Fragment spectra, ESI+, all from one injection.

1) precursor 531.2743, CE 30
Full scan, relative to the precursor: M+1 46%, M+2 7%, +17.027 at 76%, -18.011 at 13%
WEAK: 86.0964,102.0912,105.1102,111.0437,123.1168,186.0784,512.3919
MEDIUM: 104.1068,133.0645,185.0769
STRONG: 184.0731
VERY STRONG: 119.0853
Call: Fragments with one fitting formula: 119.0853 C9H11+, 104.1068 C5H14NO+. Possible markers: 104.1068 (choline). RT 3.4 min.

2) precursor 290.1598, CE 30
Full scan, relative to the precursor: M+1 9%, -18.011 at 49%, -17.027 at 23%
MEDIUM: 185.1160 [C10H17O3+],227.1286
STRONG: 57.0698 [C4H9+],71.0853 [C5H11+],85.1011 [C6H13+],101.0597 [C5H9O2+]
VERY STRONG: 169.0850 [C9H13O3+]
Call: Likely formula C13H20O6 ([M+NH4]+, ion C13H24NO6+). RT 3.4 min.

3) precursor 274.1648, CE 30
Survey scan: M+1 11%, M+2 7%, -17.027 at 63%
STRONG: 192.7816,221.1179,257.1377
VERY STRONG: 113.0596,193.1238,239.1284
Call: Likely formula C13H20O5 ([M+NH4]+, ion C13H24NO5+). RT 3.4 min.

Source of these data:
Organism or sample type: Caenorhabditis elegans
Acquired on: Thermo Orbitrap ID-X Tribrid
Material: whole worms (day 1 adults)
Time: day 1 adult
Genotype: osm-8(dr170) mutant
Medium: NGM plates with OP50, 51 mM NaCl
Method: positive mode lipidomics, C18
Sample metadata: sample source: C.Elegans tissue
Project: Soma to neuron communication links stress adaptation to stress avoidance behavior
